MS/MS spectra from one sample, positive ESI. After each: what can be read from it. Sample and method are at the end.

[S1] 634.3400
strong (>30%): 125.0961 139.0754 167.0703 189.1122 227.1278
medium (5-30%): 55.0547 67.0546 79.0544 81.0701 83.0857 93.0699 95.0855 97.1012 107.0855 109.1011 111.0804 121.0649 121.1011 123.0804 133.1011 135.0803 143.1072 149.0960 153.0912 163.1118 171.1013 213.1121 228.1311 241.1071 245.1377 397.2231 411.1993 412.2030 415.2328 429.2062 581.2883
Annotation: Ion formula probably C30H52NO13+. Estimated probability 0.69. It comes off at 3.3 min.
Peak assignments: 55.0547 C4H7+ | 67.0546 C5H7+ | 79.0544 C6H7+ | 81.0701 C6H9+ | 83.0857 C6H11+ | 93.0699 C7H9+ | 95.0855 C7H11+ | 97.1012 C7H13+ | 107.0855 C8H11+ | 109.1011 C8H13+ | 111.0804 C7H11O+ | 121.0649 C8H9O+ | 133.1011 C10H13+ | 139.0754 C8H11O2+ | 143.1072 C8H15O2+ | 149.0960 C10H13O+ | 153.0912 C9H13O2+ | 163.1118 C11H15O+ | 167.0703 C9H11O3+ | 171.1013 C9H15O3+ | 189.1122 C9H17O4+ | 213.1121 C11H17O4+ | 227.1278 C12H19O4+ | 241.1071 C12H17O5+ | 245.1377 C12H21O5+ | 397.2231 C21H33O7+ | 411.1993 C21H31O8+ | 415.2328 C21H35O8+

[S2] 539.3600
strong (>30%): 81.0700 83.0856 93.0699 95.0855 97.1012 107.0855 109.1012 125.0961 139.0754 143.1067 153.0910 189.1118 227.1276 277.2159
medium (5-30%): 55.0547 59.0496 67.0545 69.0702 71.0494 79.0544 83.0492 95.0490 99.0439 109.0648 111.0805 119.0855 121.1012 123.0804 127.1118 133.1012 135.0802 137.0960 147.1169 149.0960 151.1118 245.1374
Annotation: Ion formula probably C30H51O8+. Estimated probability 0.88. It comes off at 3.3 min.
Peak assignments: 55.0547 C4H7+ | 59.0496 C3H7O+ | 67.0545 C5H7+ | 69.0702 C5H9+ | 71.0494 C4H7O+ | 79.0544 C6H7+ | 81.0700 C6H9+ | 83.0492 C5H7O+ | 83.0856 C6H11+ | 93.0699 C7H9+ | 95.0490 C6H7O+ | 95.0855 C7H11+ | 97.1012 C7H13+ | 99.0439 C5H7O2+ | 107.0855 C8H11+ | 109.0648 C7H9O+ | 109.1012 C8H13+ | 111.0805 C7H11O+ | 119.0855 C9H11+ | 127.1118 C8H15O+ | 133.1012 C10H13+ | 137.0960 C9H13O+ | 139.0754 C8H11O2+ | 143.1067 C8H15O2+ | 147.1169 C11H15+ | 149.0960 C10H13O+ | 151.1118 C10H15O+ | 153.0910 C9H13O2+ | 189.1118 C9H17O4+ | 227.1276 C12H19O4+ | 245.1374 C12H21O5+ | 277.2159 C18H29O2+

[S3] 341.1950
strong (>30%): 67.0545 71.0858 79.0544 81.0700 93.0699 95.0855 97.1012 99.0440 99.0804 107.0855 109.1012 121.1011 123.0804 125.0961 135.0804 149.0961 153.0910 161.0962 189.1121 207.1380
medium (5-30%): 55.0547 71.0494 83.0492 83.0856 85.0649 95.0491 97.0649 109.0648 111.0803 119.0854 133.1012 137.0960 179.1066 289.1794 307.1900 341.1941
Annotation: Ion formula probably C18H29O6+. This scan alone may not settle the call. Estimated probability 0.87. It comes off at 3.4 min.
Peak assignments: 55.0547 C4H7+ | 67.0545 C5H7+ | 71.0494 C4H7O+ | 71.0858 C5H11+ | 79.0544 C6H7+ | 81.0700 C6H9+ | 83.0492 C5H7O+ | 83.0856 C6H11+ | 85.0649 C5H9O+ | 93.0699 C7H9+ | 95.0491 C6H7O+ | 95.0855 C7H11+ | 97.0649 C6H9O+ | 97.1012 C7H13+ | 99.0440 C5H7O2+ | 99.0804 C6H11O+ | 107.0855 C8H11+ | 109.0648 C7H9O+ | 109.1012 C8H13+ | 111.0803 C7H11O+ | 119.0854 C9H11+ | 133.1012 C10H13+ | 137.0960 C9H13O+ | 149.0961 C10H13O+ | 153.0910 C9H13O2+ | 161.0962 C11H13O+ | 179.1066 C11H15O2+ | 189.1121 C9H17O4+ | 207.1380 C13H19O2+ | 341.1941 C18H29O6+ precursor

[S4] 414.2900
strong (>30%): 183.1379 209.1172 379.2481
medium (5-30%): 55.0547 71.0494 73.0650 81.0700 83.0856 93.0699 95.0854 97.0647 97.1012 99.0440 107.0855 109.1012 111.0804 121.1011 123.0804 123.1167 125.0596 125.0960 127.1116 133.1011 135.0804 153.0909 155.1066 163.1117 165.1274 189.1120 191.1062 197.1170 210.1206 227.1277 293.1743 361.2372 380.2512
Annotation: Low-mass fragments fit 133.1011 C10H13+, 123.1167 C9H15+, 109.1012 C8H13+, 107.0855 C8H11+, 97.1012 C7H13+, 95.0854 C7H11+, 93.0699 C7H9+, 83.0856 C6H11+, 81.0700 C6H9+, 55.0547 C4H7+. Formula: undetermined. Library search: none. It comes off at 3.3 min.

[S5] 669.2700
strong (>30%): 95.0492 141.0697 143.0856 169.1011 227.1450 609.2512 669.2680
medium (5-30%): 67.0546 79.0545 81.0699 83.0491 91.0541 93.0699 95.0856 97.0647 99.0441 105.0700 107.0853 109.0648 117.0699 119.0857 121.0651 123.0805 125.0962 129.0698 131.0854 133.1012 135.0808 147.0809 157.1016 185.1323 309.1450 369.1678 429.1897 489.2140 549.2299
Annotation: Precursor loses C2H4O2 to 609.2512. Low-mass fragments fit 169.1011 C13H13+, 157.1016 C12H13+, 143.0856 C11H11+, 141.0697 C11H9+, 133.1012 C10H13+, 131.0854 C10H11+, 129.0698 C10H9+, 119.0857 C9H11+, 117.0699 C9H9+, 107.0853 C8H11+, 105.0700 C8H9+, 95.0856 C7H11+, 93.0699 C7H9+, 91.0541 C7H7+, 81.0699 C6H9+, 79.0545 C6H7+, 67.0546 C5H7+. Commonly read as 91.0541 (benzyl or tropylium), though other structures fit. Formula: undetermined. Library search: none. It comes off at 3.3 min.

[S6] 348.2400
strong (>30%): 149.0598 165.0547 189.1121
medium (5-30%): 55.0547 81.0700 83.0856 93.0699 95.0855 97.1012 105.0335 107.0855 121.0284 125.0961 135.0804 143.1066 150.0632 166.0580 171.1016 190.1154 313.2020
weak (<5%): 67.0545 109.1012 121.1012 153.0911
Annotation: C17H34NO6+; most likely C17H30O6 as [M+NH4]+. No structure assigned. Estimated probability 0.87. It comes off at 3.3 min.
Peak assignments: 55.0547 C4H7+ | 67.0545 C5H7+ | 81.0700 C6H9+ | 83.0856 C6H11+ | 93.0699 C7H9+ | 95.0855 C7H11+ | 97.1012 C7H13+ | 105.0335 C7H5O+ | 107.0855 C8H11+ | 109.1012 C8H13+ | 121.0284 C7H5O2+ | 143.1066 C8H15O2+ | 149.0598 C9H9O2+ | 153.0911 C9H13O2+ | 165.0547 C9H9O3+ | 171.1016 C9H15O3+ | 189.1121 C9H17O4+ | 313.2020 C17H29O5+ (loss of H2O + NH3)

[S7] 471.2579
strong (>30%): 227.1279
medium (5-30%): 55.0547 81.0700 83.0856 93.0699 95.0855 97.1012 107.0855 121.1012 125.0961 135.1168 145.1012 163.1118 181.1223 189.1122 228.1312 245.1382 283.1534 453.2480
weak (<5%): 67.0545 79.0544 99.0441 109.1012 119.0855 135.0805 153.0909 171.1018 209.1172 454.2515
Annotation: C24H39O9+; most likely C24H38O9 as [M+H]+. No structure assigned. Estimated probability 0.83. It comes off at 3.3 min.
Peak assignments: 55.0547 C4H7+ | 67.0545 C5H7+ | 79.0544 C6H7+ | 81.0700 C6H9+ | 83.0856 C6H11+ | 93.0699 C7H9+ | 95.0855 C7H11+ | 97.1012 C7H13+ | 99.0441 C5H7O2+ | 107.0855 C8H11+ | 109.1012 C8H13+ | 119.0855 C9H11+ | 135.1168 C10H15+ | 145.1012 C11H13+ | 153.0909 C9H13O2+ | 163.1118 C11H15O+ | 171.1018 C9H15O3+ | 181.1223 C11H17O2+ | 189.1122 C9H17O4+ | 209.1172 C12H17O3+ | 227.1279 C12H19O4+ | 245.1382 C12H21O5+ | 283.1534 C15H23O5+ | 453.2480 C24H37O8+ (loss of H2O)

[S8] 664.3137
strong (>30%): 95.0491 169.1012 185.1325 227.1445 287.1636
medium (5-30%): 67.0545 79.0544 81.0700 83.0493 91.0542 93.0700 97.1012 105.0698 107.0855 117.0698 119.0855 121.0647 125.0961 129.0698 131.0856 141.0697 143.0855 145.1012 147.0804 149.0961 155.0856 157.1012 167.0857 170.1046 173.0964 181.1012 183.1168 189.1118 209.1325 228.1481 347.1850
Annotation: C30H50NO15+; most likely C30H46O15 as [M+NH4]+. No structure assigned. This scan alone may not settle the call. Estimated probability 0.73. It comes off at 3.3 min.
Peak assignments: 67.0545 C5H7+ | 79.0544 C6H7+ | 81.0700 C6H9+ | 83.0493 C5H7O+ | 91.0542 C7H7+ | 93.0700 C7H9+ | 95.0491 C6H7O+ | 97.1012 C7H13+ | 105.0698 C8H9+ | 107.0855 C8H11+ | 117.0698 C9H9+ | 119.0855 C9H11+ | 121.0647 C8H9O+ | 129.0698 C10H9+ | 131.0856 C10H11+ | 141.0697 C11H9+ | 143.0855 C11H11+ | 145.1012 C11H13+ | 147.0804 C10H11O+ | 149.0961 C10H13O+ | 155.0856 C12H11+ | 157.1012 C12H13+ | 167.0857 C13H11+ | 169.1012 C13H13+ | 173.0964 C12H13O+ | 181.1012 C14H13+ | 183.1168 C14H15+ | 185.1325 C14H17+ | 189.1118 C9H17O4+ | 209.1325 C16H17+ | 227.1445 C16H19O+ | 287.1636 C18H23O3+ | 347.1850 C20H27O5+

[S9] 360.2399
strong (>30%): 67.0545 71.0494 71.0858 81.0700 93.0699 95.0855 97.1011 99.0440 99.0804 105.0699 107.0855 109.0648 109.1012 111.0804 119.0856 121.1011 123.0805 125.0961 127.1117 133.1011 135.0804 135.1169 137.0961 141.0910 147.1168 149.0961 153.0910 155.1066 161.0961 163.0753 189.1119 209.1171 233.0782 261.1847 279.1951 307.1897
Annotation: C18H34NO6+; most likely C18H30O6 as [M+NH4]+. No structure assigned. This scan alone may not settle the call. Estimated probability 0.87. It comes off at 3.4 min.
Peak assignments: 67.0545 C5H7+ | 71.0494 C4H7O+ | 71.0858 C5H11+ | 81.0700 C6H9+ | 93.0699 C7H9+ | 95.0855 C7H11+ | 97.1011 C7H13+ | 99.0440 C5H7O2+ | 99.0804 C6H11O+ | 105.0699 C8H9+ | 107.0855 C8H11+ | 109.0648 C7H9O+ | 109.1012 C8H13+ | 111.0804 C7H11O+ | 119.0856 C9H11+ | 127.1117 C8H15O+ | 133.1011 C10H13+ | 135.1169 C10H15+ | 137.0961 C9H13O+ | 141.0910 C8H13O2+ | 147.1168 C11H15+ | 149.0961 C10H13O+ | 153.0910 C9H13O2+ | 155.1066 C9H15O2+ | 161.0961 C11H13O+ | 163.0753 C10H11O2+ | 189.1119 C9H17O4+ | 261.1847 C17H25O2+ (loss of CH9NO4) | 279.1951 C17H27O3+ (loss of CH7NO3) | 307.1897 C18H27O4+ (loss of 2 H2O + NH3)

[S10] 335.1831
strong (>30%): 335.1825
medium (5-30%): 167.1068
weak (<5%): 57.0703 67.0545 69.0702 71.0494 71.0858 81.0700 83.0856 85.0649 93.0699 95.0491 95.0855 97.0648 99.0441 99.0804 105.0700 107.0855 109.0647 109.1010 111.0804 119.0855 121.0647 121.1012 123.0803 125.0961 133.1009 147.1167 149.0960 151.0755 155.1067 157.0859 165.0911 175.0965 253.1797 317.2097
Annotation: C17H28NaO5+; most likely C17H28O5 as [M+Na]+. No structure assigned. Estimated probability 0.81. It comes off at 3.3 min.
Peak assignments: 57.0703 C4H9+ | 67.0545 C5H7+ | 69.0702 C5H9+ | 71.0494 C4H7O+ | 71.0858 C5H11+ | 81.0700 C6H9+ | 83.0856 C6H11+ | 85.0649 C5H9O+ | 93.0699 C7H9+ | 95.0491 C6H7O+ | 95.0855 C7H11+ | 97.0648 C6H9O+ | 99.0441 C5H7O2+ | 99.0804 C6H11O+ | 105.0700 C8H9+ | 107.0855 C8H11+ | 109.0647 C7H9O+ | 109.1010 C8H13+ | 111.0804 C7H11O+ | 119.0855 C9H11+ | 121.0647 C8H9O+ | 133.1009 C10H13+ | 147.1167 C11H15+ | 149.0960 C10H13O+ | 151.0755 C9H11O2+ | 155.1067 C9H15O2+ | 157.0859 C8H13O3+ | 165.0911 C10H13O2+ | 167.1068 C10H15O2+ | 175.0965 C8H15O4+ | 253.1797 C15H25O3+ (loss of C2H3NaO2) | 335.1825 C17H28NaO5+ precursor

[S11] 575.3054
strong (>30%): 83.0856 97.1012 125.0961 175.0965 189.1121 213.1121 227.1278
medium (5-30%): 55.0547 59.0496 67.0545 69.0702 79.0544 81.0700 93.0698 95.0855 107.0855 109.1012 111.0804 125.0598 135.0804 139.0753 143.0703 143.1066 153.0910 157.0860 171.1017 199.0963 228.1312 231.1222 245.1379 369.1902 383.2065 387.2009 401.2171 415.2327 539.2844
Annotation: Ion formula probably C28H47O12+. It comes off at 3.4 min.
Peak assignments: 55.0547 C4H7+ | 59.0496 C3H7O+ | 67.0545 C5H7+ | 69.0702 C5H9+ | 79.0544 C6H7+ | 81.0700 C6H9+ | 83.0856 C6H11+ | 93.0698 C7H9+ | 95.0855 C7H11+ | 97.1012 C7H13+ | 107.0855 C8H11+ | 109.1012 C8H13+ | 111.0804 C7H11O+ | 125.0598 C7H9O2+ | 139.0753 C8H11O2+ | 143.0703 C7H11O3+ | 143.1066 C8H15O2+ | 153.0910 C9H13O2+ | 157.0860 C8H13O3+ | 171.1017 C9H15O3+ | 175.0965 C8H15O4+ | 189.1121 C9H17O4+ | 199.0963 C10H15O4+ | 213.1121 C11H17O4+ | 227.1278 C12H19O4+ | 231.1222 C11H19O5+ | 245.1379 C12H21O5+ | 369.1902 C19H29O7+ | 383.2065 C20H31O7+ | 387.2009 C19H31O8+ | 401.2171 C20H33O8+ | 415.2327 C21H35O8+ | 539.2844 C28H43O10+ (loss of 2 H2O)

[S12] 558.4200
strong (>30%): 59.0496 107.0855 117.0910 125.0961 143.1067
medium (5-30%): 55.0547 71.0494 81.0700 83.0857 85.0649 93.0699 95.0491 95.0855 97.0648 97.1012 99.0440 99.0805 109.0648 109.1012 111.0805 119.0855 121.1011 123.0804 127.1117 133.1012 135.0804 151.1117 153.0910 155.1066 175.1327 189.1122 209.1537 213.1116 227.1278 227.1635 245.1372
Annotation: Likely PPG (9), CC(O)COC(C)COC(C)COC(C)COC(C)COC(C)COC(C)COC(C)COC(C)CO (C27H56O10, [M+NH4]+). Likely class: Organooxygen compounds. Estimated probability 0.87. It comes off at 3.3 min.
Peak assignments: 55.0547 C4H7+ | 59.0496 C3H7O+ | 71.0494 C4H7O+ | 81.0700 C6H9+ | 83.0857 C6H11+ | 85.0649 C5H9O+ | 93.0699 C7H9+ | 95.0491 C6H7O+ | 95.0855 C7H11+ | 97.0648 C6H9O+ | 97.1012 C7H13+ | 99.0440 C5H7O2+ | 99.0805 C6H11O+ | 107.0855 C8H11+ | 109.0648 C7H9O+ | 109.1012 C8H13+ | 111.0805 C7H11O+ | 117.0910 C6H13O2+ | 119.0855 C9H11+ | 127.1117 C8H15O+ | 133.1012 C10H13+ | 143.1067 C8H15O2+ | 151.1117 C10H15O+ | 153.0910 C9H13O2+ | 155.1066 C9H15O2+ | 175.1327 C9H19O3+ | 189.1122 C9H17O4+ | 209.1537 C13H21O2+ | 213.1116 C11H17O4+ | 227.1278 C12H19O4+ | 227.1635 C13H23O3+ | 245.1372 C12H21O5+
Chance of each structure for C27H56O10 [M+NH4]+: PPG (9), CC(O)COC(C)COC(C)COC(C)COC(C)COC(C)COC(C)COC(C)COC(C)CO, p=0.87 | other, p=0.13

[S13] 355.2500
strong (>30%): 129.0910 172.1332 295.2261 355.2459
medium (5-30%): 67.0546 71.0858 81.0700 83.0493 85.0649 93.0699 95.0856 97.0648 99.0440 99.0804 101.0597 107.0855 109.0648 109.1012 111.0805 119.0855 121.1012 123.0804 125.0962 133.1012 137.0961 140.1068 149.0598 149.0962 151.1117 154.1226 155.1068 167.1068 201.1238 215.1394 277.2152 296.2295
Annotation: Ion formula probably C20H35O5+. This scan alone may not settle the call. Estimated probability 0.51. It comes off at 3.4 min.
Peak assignments: 67.0546 C5H7+ | 71.0858 C5H11+ | 81.0700 C6H9+ | 83.0493 C5H7O+ | 85.0649 C5H9O+ | 93.0699 C7H9+ | 95.0856 C7H11+ | 97.0648 C6H9O+ | 99.0440 C5H7O2+ | 99.0804 C6H11O+ | 101.0597 C5H9O2+ | 107.0855 C8H11+ | 109.0648 C7H9O+ | 109.1012 C8H13+ | 111.0805 C7H11O+ | 119.0855 C9H11+ | 129.0910 C7H13O2+ | 133.1012 C10H13+ | 137.0961 C9H13O+ | 149.0598 C9H9O2+ | 149.0962 C10H13O+ | 151.1117 C10H15O+ | 155.1068 C9H15O2+ | 167.1068 C10H15O2+ | 277.2152 C18H29O2+ (loss of C2H6O3) | 295.2261 C18H31O3+ (loss of C2H4O2) | 355.2459 C20H35O5+ precursor

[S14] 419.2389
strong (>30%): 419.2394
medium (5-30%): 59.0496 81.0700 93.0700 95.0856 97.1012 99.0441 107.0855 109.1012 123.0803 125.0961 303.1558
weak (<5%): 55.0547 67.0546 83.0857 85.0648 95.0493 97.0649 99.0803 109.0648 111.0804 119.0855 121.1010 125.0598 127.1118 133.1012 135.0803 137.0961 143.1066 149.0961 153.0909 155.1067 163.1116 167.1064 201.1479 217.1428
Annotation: C22H36NaO6+; most likely C22H36O6 as [M+Na]+. No structure assigned. This scan alone may not settle the call. Estimated probability 0.70. It comes off at 3.3 min.
Peak assignments: 55.0547 C4H7+ | 59.0496 C3H7O+ | 67.0546 C5H7+ | 81.0700 C6H9+ | 83.0857 C6H11+ | 85.0648 C5H9O+ | 93.0700 C7H9+ | 95.0493 C6H7O+ | 95.0856 C7H11+ | 97.0649 C6H9O+ | 97.1012 C7H13+ | 99.0441 C5H7O2+ | 99.0803 C6H11O+ | 107.0855 C8H11+ | 109.0648 C7H9O+ | 109.1012 C8H13+ | 111.0804 C7H11O+ | 119.0855 C9H11+ | 125.0598 C7H9O2+ | 127.1118 C8H15O+ | 133.1012 C10H13+ | 137.0961 C9H13O+ | 143.1066 C8H15O2+ | 149.0961 C10H13O+ | 153.0909 C9H13O2+ | 155.1067 C9H15O2+ | 163.1116 C11H15O+ | 167.1064 C10H15O2+ | 201.1479 C11H21O3+ | 217.1428 C11H21O4+ | 303.1558 C16H24NaO4+ | 419.2394 C22H36NaO6+ precursor

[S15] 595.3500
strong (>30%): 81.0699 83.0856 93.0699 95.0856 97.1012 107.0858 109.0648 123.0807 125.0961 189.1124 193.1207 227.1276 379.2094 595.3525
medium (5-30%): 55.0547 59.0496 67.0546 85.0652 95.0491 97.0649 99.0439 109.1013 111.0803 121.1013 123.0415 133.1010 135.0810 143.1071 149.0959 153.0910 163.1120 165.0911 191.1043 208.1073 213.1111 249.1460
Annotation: Low-mass fragments fit 143.1071 C8H15O2+, 133.1010 C10H13+, 109.1013 C8H13+, 107.0858 C8H11+, 97.1012 C7H13+, 95.0856 C7H11+, 93.0699 C7H9+, 85.0652 C5H9O+, 83.0856 C6H11+, 81.0699 C6H9+, 67.0546 C5H7+, 59.0496 C3H7O+, 55.0547 C4H7+. Candidate ion formulas, none certain: C32H51O10+ (95% of fragment height). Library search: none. It comes off at 3.3 min.

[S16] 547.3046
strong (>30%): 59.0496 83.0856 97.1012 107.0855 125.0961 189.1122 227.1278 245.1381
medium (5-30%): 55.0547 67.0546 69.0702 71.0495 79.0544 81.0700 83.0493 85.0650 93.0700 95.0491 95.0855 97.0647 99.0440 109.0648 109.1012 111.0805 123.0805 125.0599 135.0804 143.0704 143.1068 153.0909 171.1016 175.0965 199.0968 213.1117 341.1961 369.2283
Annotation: Ion formula probably C26H47N2O8S+. This spectrum alone may not be enough to confirm it. Estimated probability 0.68. It comes off at 3.3 min.
Peak assignments: 55.0547 C4H7+ | 59.0496 C3H7O+ | 67.0546 C5H7+ | 69.0702 C5H9+ | 71.0495 C4H7O+ | 79.0544 C6H7+ | 81.0700 C6H9+ | 83.0493 C5H7O+ | 83.0856 C6H11+ | 85.0650 C5H9O+ | 93.0700 C7H9+ | 95.0491 C6H7O+ | 95.0855 C7H11+ | 97.0647 C6H9O+ | 97.1012 C7H13+ | 99.0440 C5H7O2+ | 107.0855 C8H11+ | 109.0648 C7H9O+ | 109.1012 C8H13+ | 111.0805 C7H11O+ | 125.0599 C7H9O2+ | 143.0704 C7H11O3+ | 143.1068 C8H15O2+ | 153.0909 C9H13O2+ | 171.1016 C9H15O3+ | 175.0965 C8H15O4+ | 189.1122 C9H17O4+ | 199.0968 C10H15O4+ | 213.1117 C11H17O4+ | 227.1278 C12H19O4+ | 245.1381 C12H21O5+ | 341.1961 C18H29O6+
Chance of each structure for C26H43NO8S [M+NH4]+: CC(CCC(=O)NCC(=O)O)C1CCC2C3C(O)CC4CC(OS(=O)(=O)O)CCC4(C)C3CCC12C, p=0.08 | glycochenodeoxycholic acid 7-sulfate, CC(CCC(=O)NCC(=O)O)C1CCC2C3C(OS(=O)(=O)O)CC4CC(O)CCC4(C)C3CCC12C, p=0.05 | glycodeoxycholic acid 3-sulfate, CC(CCC(=O)NCC(=O)O)C1CCC2C3CCC4CC(OS(=O)(=O)O)CCC4(C)C3CC(O)C12C, p=0.03 | other, p=0.84

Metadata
Organism or sample type: Homo sapiens
Mass spectrometer: Q Exactive
This injection: time: day 2; method: C18 reverse phase, positive ESI, Q Exactive; extract: ethanol-water (9:1); material: oral cavity swab
Keywords: SEED, untargeted metabolomics, fecal
MassIVE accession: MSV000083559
